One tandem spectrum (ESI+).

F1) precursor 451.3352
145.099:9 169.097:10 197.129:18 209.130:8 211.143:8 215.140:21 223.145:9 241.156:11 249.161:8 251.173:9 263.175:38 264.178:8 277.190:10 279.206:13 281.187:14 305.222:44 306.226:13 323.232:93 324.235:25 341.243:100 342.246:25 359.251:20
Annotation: Best ion formula, uncertain: C27H47O5+. This scan alone may not settle the call. Some main peaks are unassigned, so the spectrum may be mixed. Retention 5.2 min.

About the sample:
Organism: Homo sapiens
MS platform: maXis
Study design: Untargeted LC-MS/MS of human fecal swab extracts to test swab collection and wash extraction for a feeding study. Samples are fecal swabs, run with extraction blanks and standard mixes.
Sample: method: C18 RP-UHPLC, positive ESI, Bruker maXis Impact HD; material: feces (swab extract); extract: 90% ethanol, resuspended in 50% methanol
Title: feeding study
Accession: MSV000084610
